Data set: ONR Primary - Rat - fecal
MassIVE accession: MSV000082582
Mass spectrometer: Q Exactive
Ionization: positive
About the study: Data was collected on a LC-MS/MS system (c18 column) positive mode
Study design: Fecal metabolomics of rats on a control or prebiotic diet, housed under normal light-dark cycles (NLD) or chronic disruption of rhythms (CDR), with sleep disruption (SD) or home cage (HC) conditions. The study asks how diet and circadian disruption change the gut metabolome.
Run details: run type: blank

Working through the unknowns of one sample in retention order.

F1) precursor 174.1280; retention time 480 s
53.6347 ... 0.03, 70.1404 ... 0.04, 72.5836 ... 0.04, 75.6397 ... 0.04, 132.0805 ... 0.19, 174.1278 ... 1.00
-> C12H16N+; most likely C12H15N as [M+H]+. No structure assigned. A better scan would help confirm this.
Peak assignments: 132.0805: C9H10N+; 174.1278: C12H16N+ precursor

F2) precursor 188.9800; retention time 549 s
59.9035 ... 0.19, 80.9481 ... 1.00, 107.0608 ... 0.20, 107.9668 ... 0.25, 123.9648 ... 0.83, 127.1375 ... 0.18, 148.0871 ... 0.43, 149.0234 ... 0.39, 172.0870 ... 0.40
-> Reads as inorganic or metal-containing ion. A better scan would help confirm this.

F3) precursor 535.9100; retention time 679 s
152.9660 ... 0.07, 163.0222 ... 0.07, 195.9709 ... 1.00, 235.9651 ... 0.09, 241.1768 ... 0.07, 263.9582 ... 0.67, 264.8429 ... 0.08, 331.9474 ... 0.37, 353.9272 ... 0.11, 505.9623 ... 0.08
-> Reads as inorganic or metal-containing ion.

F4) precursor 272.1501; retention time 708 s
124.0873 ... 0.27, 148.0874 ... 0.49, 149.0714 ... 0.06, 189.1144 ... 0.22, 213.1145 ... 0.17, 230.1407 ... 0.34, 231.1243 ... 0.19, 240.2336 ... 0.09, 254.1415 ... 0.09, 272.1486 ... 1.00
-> Losses from the precursor: C2H2O to 230.1407.

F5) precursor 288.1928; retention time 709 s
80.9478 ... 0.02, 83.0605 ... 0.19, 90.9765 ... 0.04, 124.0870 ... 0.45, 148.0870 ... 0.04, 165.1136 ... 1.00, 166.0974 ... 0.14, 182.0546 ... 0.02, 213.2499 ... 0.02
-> Best ion formula, uncertain: C14H22N7+. Another ion of the same compound would help confirm this.
Peak assignments: 83.0605: C4H7N2+; 124.0870: C6H10N3+; 148.0870: C8H10N3+; 165.1136: C8H13N4+

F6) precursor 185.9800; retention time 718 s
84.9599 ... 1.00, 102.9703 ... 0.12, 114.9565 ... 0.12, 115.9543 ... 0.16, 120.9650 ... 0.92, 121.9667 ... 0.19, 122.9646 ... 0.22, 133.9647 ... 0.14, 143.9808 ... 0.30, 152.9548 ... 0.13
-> Reads as inorganic or metal-containing ion.

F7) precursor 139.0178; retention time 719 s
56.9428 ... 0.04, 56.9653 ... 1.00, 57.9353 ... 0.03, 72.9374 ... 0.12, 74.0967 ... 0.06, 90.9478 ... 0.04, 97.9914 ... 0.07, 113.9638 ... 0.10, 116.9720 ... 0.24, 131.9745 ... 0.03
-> Reads as inorganic or metal-containing ion.

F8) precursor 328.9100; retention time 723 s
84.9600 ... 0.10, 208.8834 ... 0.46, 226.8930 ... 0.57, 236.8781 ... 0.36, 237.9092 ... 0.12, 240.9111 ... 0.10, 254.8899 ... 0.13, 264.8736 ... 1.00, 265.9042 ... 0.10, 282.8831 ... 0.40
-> Reads as inorganic or metal-containing ion.

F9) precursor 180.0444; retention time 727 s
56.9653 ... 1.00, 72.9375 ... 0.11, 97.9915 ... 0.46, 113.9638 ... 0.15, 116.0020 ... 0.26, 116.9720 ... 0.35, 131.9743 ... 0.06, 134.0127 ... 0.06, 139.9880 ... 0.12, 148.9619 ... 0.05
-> Probably not a sample metabolite as such: calcium adduct ion, CaC6H10N3O+.

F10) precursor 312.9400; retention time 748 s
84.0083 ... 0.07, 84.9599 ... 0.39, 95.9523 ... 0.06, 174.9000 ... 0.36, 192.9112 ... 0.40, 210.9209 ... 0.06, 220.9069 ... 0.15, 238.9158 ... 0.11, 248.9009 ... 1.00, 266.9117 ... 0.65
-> Reads as inorganic or metal-containing ion.
